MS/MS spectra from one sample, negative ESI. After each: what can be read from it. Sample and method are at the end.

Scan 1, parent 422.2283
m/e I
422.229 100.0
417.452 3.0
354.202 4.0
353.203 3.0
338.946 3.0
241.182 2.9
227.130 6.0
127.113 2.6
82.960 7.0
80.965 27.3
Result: The ion is C20H37O7S-. The selected precursor is its M+1 isotope peak. Retention 912 s. Energy setting: 15.

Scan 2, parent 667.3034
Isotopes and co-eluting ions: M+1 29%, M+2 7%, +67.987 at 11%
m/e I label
601.319 2.5
600.320 23.8
599.317 100.0
419.256 2.4
315.052 2.1
315.045 3.4
284.267 4.7
283.265 37.8 C18H35O2-
241.010 11.6 C4H11NaO8P-
152.996 14.7
Result: Likely the lipid LPI 18:0 (C27H53O12P, [M-H+HCOONa]-). Another ion of the same compound would help confirm this. (p = 0.79). Retention 936 s. Energy setting: 15.

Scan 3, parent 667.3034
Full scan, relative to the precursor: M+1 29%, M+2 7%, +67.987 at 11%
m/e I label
601.322 9.4
600.322 36.9
599.319 100.0
419.253 3.6
315.049 4.7
315.042 1.7
284.266 6.7
283.263 24.6 C18H35O2-
241.011 9.4
152.996 11.0
Result: Likely the lipid LPI 18:0 (C27H53O12P, [M-H+HCOONa]-). Another ion of the same compound would help confirm this. (p = 0.79). Retention 937 s. Energy setting: 15.

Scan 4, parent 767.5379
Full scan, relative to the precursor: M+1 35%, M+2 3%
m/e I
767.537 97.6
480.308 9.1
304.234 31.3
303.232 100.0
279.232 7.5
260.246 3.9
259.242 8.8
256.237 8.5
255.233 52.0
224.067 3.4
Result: Lipid PE 38:4 (C43H78NO8P, [M-H]-); chains and positions are not fixed. The selected precursor is its M+1 isotope peak. (p = 0.91). Retention 909 s. Energy setting: 15.

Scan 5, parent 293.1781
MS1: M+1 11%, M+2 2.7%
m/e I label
293.178 100.0 C14H29O4S- (precursor)
272.995 1.9
262.764 3.1
242.096 1.6
168.991 1.6
166.991 1.6
98.957 4.7
97.966 1.7
96.960 25.2 HO4S-
79.957 3.3
Result: Ion C14H29O4S-, likely [M-H]- of C14H30O4S; structure open. Class: Organic sulfuric acids and derivatives. A better scan would help confirm this. (p = 0.89). Retention 932 s. Energy setting: 15.
Structure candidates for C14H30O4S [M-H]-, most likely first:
0.35 Myristyl sulfate, CCCCCCCCCCCCCCOS(=O)(=O)O
0.10 sodium-tetradecyl-sulfate, CCCCC(CC)CCC(CC(C)C)OS(=O)(=O)O
0.55 not listed

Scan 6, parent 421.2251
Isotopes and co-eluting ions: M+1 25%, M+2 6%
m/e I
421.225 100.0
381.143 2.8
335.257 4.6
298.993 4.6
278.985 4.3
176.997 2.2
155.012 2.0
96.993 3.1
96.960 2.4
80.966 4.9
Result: Best ion formula, uncertain: C20H37O7S-. Retention 905 s. Energy setting: 15.

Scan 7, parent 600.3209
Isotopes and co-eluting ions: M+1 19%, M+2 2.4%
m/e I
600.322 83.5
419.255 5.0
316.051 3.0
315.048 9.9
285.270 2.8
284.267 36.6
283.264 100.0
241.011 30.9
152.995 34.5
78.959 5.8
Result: Likely the lipid LPI 18:0 (C27H53O12P, [M-H]-). The selected precursor is its M+1 isotope peak. (p = 0.79). Retention 925 s. Energy setting: 15.

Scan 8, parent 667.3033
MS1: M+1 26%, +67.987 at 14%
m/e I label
667.306 2.9 C28H53NaO14P- (precursor)
601.323 7.2
600.321 28.1
599.318 100.0
315.048 7.4
284.269 7.6
283.264 33.4 C18H35O2-
241.011 13.5
152.996 11.2
78.960 3.0
Result: Likely the lipid LPI 18:0 (C27H53O12P, [M-H+HCOONa]-). Another ion of the same compound would help confirm this. (p = 0.79). Retention 932 s. Energy setting: 15.

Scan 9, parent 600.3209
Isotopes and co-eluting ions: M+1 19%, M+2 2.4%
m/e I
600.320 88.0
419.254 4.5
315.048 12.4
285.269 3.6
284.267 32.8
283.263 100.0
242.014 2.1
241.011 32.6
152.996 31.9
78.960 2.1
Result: Likely the lipid LPI 18:0 (C27H53O12P, [M-H]-). The selected precursor is its M+1 isotope peak. (p = 0.79). Retention 926 s. Energy setting: 15.

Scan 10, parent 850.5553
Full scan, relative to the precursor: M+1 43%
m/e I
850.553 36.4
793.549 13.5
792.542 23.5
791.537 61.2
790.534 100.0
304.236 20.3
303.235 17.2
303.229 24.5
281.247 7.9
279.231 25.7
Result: Best ion formula, uncertain: C47H81NO10P-. The call may need more than this one scan. Retention 931 s. Energy setting: 15.

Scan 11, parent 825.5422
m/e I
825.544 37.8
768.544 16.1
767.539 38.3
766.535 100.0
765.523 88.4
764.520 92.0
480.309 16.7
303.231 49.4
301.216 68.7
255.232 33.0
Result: Likely the lipid PC 36:5 (C44H78NO8P, [M+HCOO]-). The selected precursor is its M+1 isotope peak. (p = 0.87). Retention 938 s. Energy setting: 15.

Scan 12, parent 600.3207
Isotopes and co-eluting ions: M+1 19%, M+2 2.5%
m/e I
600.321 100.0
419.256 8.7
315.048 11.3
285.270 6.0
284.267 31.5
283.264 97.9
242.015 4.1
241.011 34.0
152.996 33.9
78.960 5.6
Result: Likely the lipid LPI 18:0 (C27H53O12P, [M-H]-). The selected precursor is its M+1 isotope peak. (p = 0.79). Retention 937 s. Energy setting: 15.

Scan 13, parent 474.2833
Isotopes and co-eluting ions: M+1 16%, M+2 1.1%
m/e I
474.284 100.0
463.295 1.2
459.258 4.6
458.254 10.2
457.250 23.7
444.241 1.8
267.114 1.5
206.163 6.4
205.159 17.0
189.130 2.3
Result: Ion C28H42O4P-, likely [M-H]- of C28H43O4P; structure open. The selected precursor is its M+1 isotope peak. (p = 0.92). Retention 908 s. Energy setting: 15.

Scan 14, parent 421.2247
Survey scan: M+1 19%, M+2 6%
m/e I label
421.226 100.0 C20H37O7S- (precursor)
353.203 1.2
353.194 0.7
291.089 0.9 C12H19O6S-
227.129 1.0 C12H19O4-
183.140 0.5
81.967 0.6
80.965 9.2 HO3S-
Result: Tentatively Docusate, CCCCC(CC)COC(=O)CC(C(=O)OCC(CC)CCCC)S(=O)(=O)O (C20H38O7S, [M-H]-). Class: Fatty Acyls. (p = 0.51). Retention 915 s. Energy setting: 15.
Structure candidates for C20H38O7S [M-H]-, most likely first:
0.51 Docusate, CCCCC(CC)COC(=O)CC(C(=O)OCC(CC)CCCC)S(=O)(=O)O
0.09 CC(COC(=O)CC(C(=O)OCC(C)CC(C)(C)C)S(=O)(=O)O)CC(C)(C)C
0.07 1,4-dioctoxy-1,4-dioxobutane-2-sulfonic acid, CCCCCCCCOC(=O)CC(C(=O)OCCCCCCCC)S(=O)(=O)O
0.04 CC(C)CCCC(C)OC(=O)CC(C(=O)OC(C)CCCC(C)C)S(=O)(=O)O
0.04 1,4-di(octan-4-yloxy)-1,4-dioxobutane-2-sulfonic acid, CCCCC(CCC)OC(=O)CC(C(=O)OC(CCC)CCCC)S(=O)(=O)O
0.25 not listed

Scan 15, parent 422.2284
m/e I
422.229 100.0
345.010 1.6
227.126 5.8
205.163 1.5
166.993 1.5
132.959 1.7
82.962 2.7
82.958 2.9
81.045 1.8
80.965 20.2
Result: Ion C20H37O7S-, likely [M-H]- of C20H38O7S; structure open. The selected precursor is its M+1 isotope peak. (p = 0.85). Retention 918 s. Energy setting: 15.

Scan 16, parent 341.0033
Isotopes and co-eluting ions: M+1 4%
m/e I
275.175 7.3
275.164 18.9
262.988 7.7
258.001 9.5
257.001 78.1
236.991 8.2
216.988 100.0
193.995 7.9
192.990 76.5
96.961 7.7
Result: Candidate ion formulas, none certain: C7H11N4O8P2- (67% of fragment height). Retention 914 s. Energy setting: 15.

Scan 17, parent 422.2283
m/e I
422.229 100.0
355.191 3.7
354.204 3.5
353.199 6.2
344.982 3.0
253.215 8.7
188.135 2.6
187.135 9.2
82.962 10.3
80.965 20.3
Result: The ion is C20H37O7S-. The selected precursor is its M+1 isotope peak. Retention 912 s. Energy setting: 15.

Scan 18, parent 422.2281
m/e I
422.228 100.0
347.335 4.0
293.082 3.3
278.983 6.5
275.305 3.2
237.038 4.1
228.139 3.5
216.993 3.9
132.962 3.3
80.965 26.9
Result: The ion is C20H37O7S-. The selected precursor is its M+1 isotope peak. Retention 925 s. Energy setting: 15.

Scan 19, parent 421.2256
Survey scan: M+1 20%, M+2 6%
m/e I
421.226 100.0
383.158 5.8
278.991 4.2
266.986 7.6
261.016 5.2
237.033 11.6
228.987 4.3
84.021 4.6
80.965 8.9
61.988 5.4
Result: The ion is C20H37O7S-. A better scan would help confirm this. Retention 930 s. Energy setting: 15.

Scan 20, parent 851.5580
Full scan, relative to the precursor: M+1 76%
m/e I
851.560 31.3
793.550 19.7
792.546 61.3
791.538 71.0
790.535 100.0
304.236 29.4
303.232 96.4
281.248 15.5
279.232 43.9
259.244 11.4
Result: Lipid PC 38:6 (C46H80NO8P, [M+HCOO]-); chains and positions are not fixed. The selected precursor is its M+1 isotope peak. (p = 0.91). Retention 928 s. Energy setting: 15.

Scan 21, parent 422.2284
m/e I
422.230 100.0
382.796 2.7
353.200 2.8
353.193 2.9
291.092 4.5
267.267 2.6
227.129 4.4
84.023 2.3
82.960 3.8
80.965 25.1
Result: Ion C20H37O7S-, likely [M-H]- of C20H38O7S; structure open. Class: Fatty Acyls. The selected precursor is its M+1 isotope peak. (p = 0.84). Retention 917 s. Energy setting: 15.

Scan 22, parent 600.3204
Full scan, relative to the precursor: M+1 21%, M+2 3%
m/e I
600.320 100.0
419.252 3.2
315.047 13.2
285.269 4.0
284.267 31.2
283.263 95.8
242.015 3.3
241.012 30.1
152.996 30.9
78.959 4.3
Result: Likely the lipid LPI 18:0 (C27H53O12P, [M-H]-). The selected precursor is its M+1 isotope peak. (p = 0.79). Retention 931 s. Energy setting: 15.

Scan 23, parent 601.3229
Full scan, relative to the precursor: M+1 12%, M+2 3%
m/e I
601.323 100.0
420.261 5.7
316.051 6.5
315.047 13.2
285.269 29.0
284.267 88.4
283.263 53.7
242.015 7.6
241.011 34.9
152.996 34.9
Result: Best ion formula, uncertain: C27H52O12P-. The selected precursor is its M+2 isotope peak. Retention 934 s. Energy setting: 15.

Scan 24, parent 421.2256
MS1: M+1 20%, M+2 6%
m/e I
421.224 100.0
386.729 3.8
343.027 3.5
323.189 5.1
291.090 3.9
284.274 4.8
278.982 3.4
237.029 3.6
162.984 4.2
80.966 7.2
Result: The ion is C20H37O7S-. A better scan would help confirm this. Retention 929 s. Energy setting: 15.

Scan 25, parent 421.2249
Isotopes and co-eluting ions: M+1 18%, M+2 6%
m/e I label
421.225 100.0 C20H37O7S- (precursor)
385.856 1.2
353.201 2.0 C16H33O6S- loss of C4H4O
291.087 1.3
278.983 1.5
227.126 1.6
153.033 1.0
118.992 1.0
118.922 1.0
80.965 14.3 HO3S-
Result: Tentatively Docusate, CCCCC(CC)COC(=O)CC(C(=O)OCC(CC)CCCC)S(=O)(=O)O (C20H38O7S, [M-H]-). Class: Fatty Acyls. (p = 0.57). Retention 909 s. Energy setting: 15.
Structure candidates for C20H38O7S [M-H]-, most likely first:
0.57 Docusate, CCCCC(CC)COC(=O)CC(C(=O)OCC(CC)CCCC)S(=O)(=O)O
0.08 1,4-dioctoxy-1,4-dioxobutane-2-sulfonic acid, CCCCCCCCOC(=O)CC(C(=O)OCCCCCCCC)S(=O)(=O)O
0.06 1,4-di(octan-2-yloxy)-1,4-dioxobutane-2-sulfonic acid, CCCCCCC(C)OC(=O)CC(C(=O)OC(C)CCCCCC)S(=O)(=O)O
0.29 not listed

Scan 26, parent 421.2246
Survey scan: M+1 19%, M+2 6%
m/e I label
421.225 100.0 C20H37O7S- (precursor)
353.199 2.5 C16H33O6S- loss of C4H4O
353.192 0.7
292.093 0.8
291.086 0.8
227.127 1.0
132.961 0.6
80.965 8.1 HO3S-
Result: Tentatively Docusate, CCCCC(CC)COC(=O)CC(C(=O)OCC(CC)CCCC)S(=O)(=O)O (C20H38O7S, [M-H]-). Class: Fatty Acyls. (p = 0.50). Retention 923 s. Energy setting: 15.
Structure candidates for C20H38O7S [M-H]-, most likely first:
0.50 Docusate, CCCCC(CC)COC(=O)CC(C(=O)OCC(CC)CCCC)S(=O)(=O)O
0.09 CC(COC(=O)CC(C(=O)OCC(C)CC(C)(C)C)S(=O)(=O)O)CC(C)(C)C
0.07 1,4-dioctoxy-1,4-dioxobutane-2-sulfonic acid, CCCCCCCCOC(=O)CC(C(=O)OCCCCCCCC)S(=O)(=O)O
0.04 CC(C)CCCC(C)OC(=O)CC(C(=O)OC(C)CCCC(C)C)S(=O)(=O)O
0.04 1,4-di(octan-4-yloxy)-1,4-dioxobutane-2-sulfonic acid, CCCCC(CCC)OC(=O)CC(C(=O)OC(CCC)CCCC)S(=O)(=O)O
0.26 not listed

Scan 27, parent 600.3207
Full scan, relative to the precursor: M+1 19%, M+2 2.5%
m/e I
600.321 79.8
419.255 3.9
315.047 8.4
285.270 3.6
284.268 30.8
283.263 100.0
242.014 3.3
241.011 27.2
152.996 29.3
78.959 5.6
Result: Likely the lipid LPI 18:0 (C27H53O12P, [M-H]-). The selected precursor is its M+1 isotope peak. (p = 0.79). Retention 936 s. Energy setting: 15.

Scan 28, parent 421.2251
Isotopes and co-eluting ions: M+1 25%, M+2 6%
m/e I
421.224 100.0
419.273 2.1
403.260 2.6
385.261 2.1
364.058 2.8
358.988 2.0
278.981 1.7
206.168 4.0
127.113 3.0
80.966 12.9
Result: Best ion formula, uncertain: C20H37O7S-. Retention 906 s. Energy setting: 15.

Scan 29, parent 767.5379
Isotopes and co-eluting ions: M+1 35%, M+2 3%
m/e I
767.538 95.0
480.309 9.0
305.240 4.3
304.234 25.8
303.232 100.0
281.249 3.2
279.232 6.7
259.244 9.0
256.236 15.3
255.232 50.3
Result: Lipid PE 38:4 (C43H78NO8P, [M-H]-); chains and positions are not fixed. The selected precursor is its M+1 isotope peak. (p = 0.91). Retention 908 s. Energy setting: 15.

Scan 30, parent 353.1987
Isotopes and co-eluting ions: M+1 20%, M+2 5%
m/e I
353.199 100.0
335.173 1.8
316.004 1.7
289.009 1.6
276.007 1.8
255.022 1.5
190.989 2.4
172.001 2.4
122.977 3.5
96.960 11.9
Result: Best ion formula, uncertain: C16H33O6S-. May be an in-source fragment. Retention 918 s. Energy setting: 15.

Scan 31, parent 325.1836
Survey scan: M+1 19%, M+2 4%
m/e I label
325.184 100.0 C18H29O3S- (precursor)
262.993 3.2
239.074 1.4
225.056 1.3
197.026 2.0
185.007 4.3
184.015 10.4
183.012 61.1 C8H7O3S-
119.051 6.4 C8H7O-
79.957 1.6
Result: Best ion formula, uncertain: C18H29O3S-. The call may need more than this one scan. (p = 0.75). Retention 927 s. Energy setting: 15.
Structure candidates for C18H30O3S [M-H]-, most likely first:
0.12 4-dodecan-3-ylbenzenesulfonic acid, CCCCCCCCCC(CC)c1ccc(S(=O)(=O)O)cc1
0.05 2-dodecylbenzenesulfonic acid, CCCCCCCCCCCCc1ccccc1S(=O)(=O)O
0.05 4-dodecan-6-ylbenzenesulfonic acid, CCCCCCC(CCCCC)c1ccc(S(=O)(=O)O)cc1
0.04 4-dodecan-5-ylbenzenesulfonic acid, CCCCCCCC(CCCC)c1ccc(S(=O)(=O)O)cc1
0.04 Dodecylbenzenesulfonic acid, CCCCCCCCCCCCc1ccc(S(=O)(=O)O)cc1
0.70 not listed

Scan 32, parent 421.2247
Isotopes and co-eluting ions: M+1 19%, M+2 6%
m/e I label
421.225 100.0 C20H37O7S- (precursor)
353.198 1.6 C19H29O6- loss of CH8OS
291.088 1.2
227.129 1.5 C12H19O4-
127.113 0.6 C8H15O-
123.041 0.8
80.965 9.4 HO3S-
Result: Tentatively Docusate, CCCCC(CC)COC(=O)CC(C(=O)OCC(CC)CCCC)S(=O)(=O)O (C20H38O7S, [M-H]-). Class: Fatty Acyls. (p = 0.51). Retention 916 s. Energy setting: 15.
Structure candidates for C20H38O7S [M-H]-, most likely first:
0.51 Docusate, CCCCC(CC)COC(=O)CC(C(=O)OCC(CC)CCCC)S(=O)(=O)O
0.09 CC(COC(=O)CC(C(=O)OCC(C)CC(C)(C)C)S(=O)(=O)O)CC(C)(C)C
0.07 1,4-dioctoxy-1,4-dioxobutane-2-sulfonic acid, CCCCCCCCOC(=O)CC(C(=O)OCCCCCCCC)S(=O)(=O)O
0.04 CC(C)CCCC(C)OC(=O)CC(C(=O)OC(C)CCCC(C)C)S(=O)(=O)O
0.04 1,4-di(octan-4-yloxy)-1,4-dioxobutane-2-sulfonic acid, CCCCC(CCC)OC(=O)CC(C(=O)OC(CCC)CCCC)S(=O)(=O)O
0.25 not listed

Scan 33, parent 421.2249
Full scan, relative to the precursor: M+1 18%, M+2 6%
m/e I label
421.226 100.0 C20H37O7S- (precursor)
353.201 1.2 C16H33O6S- loss of C4H4O
323.679 1.1
323.206 1.3 C15H31O7- loss of C5H6S
278.985 1.2
266.087 0.8
227.131 1.7
153.089 0.9
80.965 6.5 HO3S-
79.957 0.8
Result: [M-H]- of C20H38O7S; a weak lead is Docusate, CCCCC(CC)COC(=O)CC(C(=O)OCC(CC)CCCC)S(=O)(=O)O or something close to it. Class: Fatty Acyls. (p = 0.65). Retention 910 s. Energy setting: 15.
Structure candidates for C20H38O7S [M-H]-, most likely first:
0.43 Docusate, CCCCC(CC)COC(=O)CC(C(=O)OCC(CC)CCCC)S(=O)(=O)O
0.05 1,4-dioctoxy-1,4-dioxobutane-2-sulfonic acid, CCCCCCCCOC(=O)CC(C(=O)OCCCCCCCC)S(=O)(=O)O
0.04 1,4-di(octan-2-yloxy)-1,4-dioxobutane-2-sulfonic acid, CCCCCCC(C)OC(=O)CC(C(=O)OC(C)CCCCCC)S(=O)(=O)O
0.48 not listed

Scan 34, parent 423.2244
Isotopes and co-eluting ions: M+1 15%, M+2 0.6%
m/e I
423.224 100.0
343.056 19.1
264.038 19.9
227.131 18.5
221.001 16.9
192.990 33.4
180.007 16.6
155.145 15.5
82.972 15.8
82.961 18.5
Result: No confident match or formula. Retention 914 s. Energy setting: 15.

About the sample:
Mass spectrometer: Waters SYNAPT G2-S
